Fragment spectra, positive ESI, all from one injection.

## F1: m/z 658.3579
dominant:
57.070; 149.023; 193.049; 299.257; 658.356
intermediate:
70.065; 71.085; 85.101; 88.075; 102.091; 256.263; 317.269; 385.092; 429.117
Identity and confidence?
Tentative formulas, best first: C36H52NO10+ 0.65. If C36H52NO10+: fragments: 429.117 C22H21O9+, 385.092 C20H17O8+, 317.269 C18H37O4+, 299.257 C18H35O3+, 256.263 C16H34NO+, 193.049 C10H9O4+, 149.023 C8H5O3+, 85.101 C6H13+, 71.085 C5H11+, 57.070 C4H9+. CE 27.5.

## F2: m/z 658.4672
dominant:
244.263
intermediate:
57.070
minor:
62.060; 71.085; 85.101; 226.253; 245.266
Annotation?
Tentative formulas, best first: C39H64NO7+ 0.83. Top candidate: [M+H]+ of C39H63NO7. If C39H64NO7+: fragments: 244.263 C15H34NO+, 226.253 C15H32N+, 71.085 C5H11+, 62.060 C2H8NO+, 57.070 C4H9+. CE 27.5.

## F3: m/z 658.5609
dominant:
89.060; 313.273 [C19H37O3+]; 591.496 [C37H67O5+ (CH9NO2 lost)]
intermediate:
57.070 [C4H9+]; 67.054 [C5H7+]; 71.085 [C5H11+]; 81.070 [C6H9+]; 85.101 [C6H13+]; 95.085 [C7H11+]; 113.096 [C7H13O+]; 133.086; 177.112; 279.233; 459.277
What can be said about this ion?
Ion formula probably C38H76NO7+. CE 27.5.

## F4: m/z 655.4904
dominant:
655.489 [precursor]
minor:
55.054 [C4H7+]; 57.034 [C3H5O+]; 67.054 [C5H7+]; 69.070 [C5H9+]; 79.054 [C6H7+]; 81.070 [C6H9+]; 83.086 [C6H11+]; 91.054 [C7H7+]; 93.070 [C7H9+]; 95.085 [C7H11+]; 105.070 [C8H9+]; 319.225 [C18H32NaO3+]; 375.250 [C21H36NaO4+]
Best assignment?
Ion formula probably C39H68NaO6+. CE 27.5.

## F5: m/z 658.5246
dominant:
57.070 [C4H9+]; 67.054 [C5H7+]; 81.070 [C6H9+]; 93.070 [C7H9+]; 95.085 [C7H11+]; 313.273 [C19H37O3+]; 507.402
intermediate:
55.055 [C4H7+]; 57.034 [C3H5O+]; 69.070 [C5H9+]; 71.085 [C5H11+]; 79.054 [C6H7+]; 91.054 [C7H7+]; 107.086 [C8H11+]
Best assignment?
Ion formula probably C37H72NO8+. The call may need more than this one scan. CE 27.5.
Candidates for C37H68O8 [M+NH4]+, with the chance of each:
CCCCC(CC)C(=O)OCC(COC(=O)C(CC)CCCC)(COC(=O)C(CC)CCCC)COC(=O)C(CC)CCCC (0.23)
CCCC(CCC)C(=O)OCC(COC(=O)C(CCC)CCC)(COC(=O)C(CCC)CCC)COC(=O)C(CCC)CCC (0.07)
not listed (0.70)

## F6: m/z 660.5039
dominant:
55.054 [C4H7+]; 83.085 [C6H11+]; 97.101 [C7H13+]; 125.096 [C8H13O+]; 625.465 [C36H65O8+ (H2O + NH3 lost)]
intermediate:
57.070 [C4H9+]; 67.054 [C5H7+]; 79.054 [C6H7+]; 81.070 [C6H9+]; 189.112 [C9H17O4+]; 227.127 [C12H19O4+]; 369.226; 387.237 [C20H35O7+]; 483.367 [C28H51O6+]
What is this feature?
Ion formula probably C36H70NO9+. CE 27.5.

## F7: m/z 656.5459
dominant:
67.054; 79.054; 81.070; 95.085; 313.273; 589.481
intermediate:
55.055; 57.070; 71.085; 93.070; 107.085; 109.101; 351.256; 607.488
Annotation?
Tentative formulas, best first: C38H74NO7+ 0.89. Top candidate: [M+H]+ of C38H73NO7. If C38H74NO7+: assigned ions: 589.481 C37H65O5+, 313.273 C19H37O3+, 109.101 C8H13+, 107.085 C8H11+, 95.085 C7H11+, 93.070 C7H9+, 81.070 C6H9+, 79.054 C6H7+, 71.085 C5H11+, 67.054 C5H7+, 57.070 C4H9+, 55.055 C4H7+. CE 27.5.

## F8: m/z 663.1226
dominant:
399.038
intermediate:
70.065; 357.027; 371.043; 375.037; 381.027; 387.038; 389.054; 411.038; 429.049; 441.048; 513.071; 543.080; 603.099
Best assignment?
Fragments with one fitting formula: 70.065 C4H8N+. Possible markers: 70.065 (proline immonium). CE 27.5.

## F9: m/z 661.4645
dominant:
661.463 [precursor]
minor:
55.018 [C3H3O+]; 57.070 [C4H9+]; 67.054 [C5H7+]; 69.070 [C5H9+]; 71.085 [C5H11+]; 81.070 [C6H9+]; 83.085 [C6H11+]; 93.070 [C7H9+]; 95.085 [C7H11+]; 109.101 [C8H13+]; 349.197; 405.225 [C21H34NaO6+]; 429.870
Best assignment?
Ion formula probably C37H66NaO8+. CE 27.5.

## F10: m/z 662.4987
dominant:
67.054 [C5H7+]; 79.054 [C6H7+]; 81.070 [C6H9+]; 91.054 [C7H7+]; 93.070 [C7H9+]; 95.085 [C7H11+]; 105.070 [C8H9+]; 107.085 [C8H11+]; 119.085 [C9H11+]
intermediate:
55.055 [C4H7+]; 121.101 [C9H13+]; 131.085 [C10H11+]; 133.101 [C10H13+]; 609.449 [C39H61O5+ (2 H2O + NH3 lost)]
What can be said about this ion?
Ion formula probably C39H68NO7+. CE 27.5.

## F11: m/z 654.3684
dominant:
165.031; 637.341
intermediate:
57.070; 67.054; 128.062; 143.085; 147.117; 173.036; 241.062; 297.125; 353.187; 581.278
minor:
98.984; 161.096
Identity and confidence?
Precursor loses NH3 to 637.341. Fragments with one fitting formula: 147.117 C11H15+, 143.085 C11H11+, 67.054 C5H7+, 57.070 C4H9+. CE 27.5.

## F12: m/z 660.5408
dominant:
57.070 [C4H9+]; 67.054 [C5H7+]; 71.085 [C5H11+]; 81.070 [C6H9+]; 95.085 [C7H11+]; 109.101 [C8H13+]; 313.273 [C19H37O3+]; 507.403
intermediate:
55.055 [C4H7+]; 69.070 [C5H9+]; 79.054 [C6H7+]; 83.085 [C6H11+]; 93.070 [C7H9+]; 467.372
Best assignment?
Ion formula probably C37H74NO8+. CE 27.5.

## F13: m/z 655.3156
dominant:
83.049 [C5H7O+]; 175.015 [C6H8O4P+]; 181.026 [C5H10O5P+]; 313.120 [C15H22O5P+]; 599.253 [C29H45O9P2+ (C4H8 lost)]; 655.316 [precursor]
intermediate:
55.055 [C4H7+]; 57.070 [C4H9+]; 129.070 [C10H9+]; 147.081 [C10H11O+]; 147.117 [C11H15+]; 227.047 [C10H12O4P+]; 369.182 [C19H30O5P+]; 543.189 [C25H37O9P2+]
Best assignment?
Ion formula probably C33H53O9P2+. CE 27.5.
Candidates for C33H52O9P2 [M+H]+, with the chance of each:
CC(C)(C)c1ccc(OP(=O)(O)OCC2(CO)COP(=O)(Oc3ccc(C(C)(C)C)cc3C(C)(C)C)OC2)c(C(C)(C)C)c1 (in silico) (0.13)
not listed (0.87)

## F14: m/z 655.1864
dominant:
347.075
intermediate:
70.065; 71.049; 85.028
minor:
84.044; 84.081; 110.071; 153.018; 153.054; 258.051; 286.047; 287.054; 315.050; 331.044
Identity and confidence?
Fragments with one fitting formula: 110.071 C5H8N3+, 85.028 C4H5O2+, 84.081 C5H10N+, 71.049 C4H7O+, 70.065 C4H8N+. CE 27.5.

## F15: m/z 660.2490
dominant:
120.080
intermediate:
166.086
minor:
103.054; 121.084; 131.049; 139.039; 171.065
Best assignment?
Tentative formulas, best first: C29H42NO16+ 0.84. Top candidate: [M+NH4]+ of C29H38O16. If C29H42NO16+: peaks explained: 166.086 C9H12NO2+, 103.054 C8H7+. CE 27.5.

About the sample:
Source given for the study: Triticum aestivum
Mass spectrometer: Q Exactive
Dataset: Reference metabolome of Triticum aestivum, several tissues, redundant spectra removed
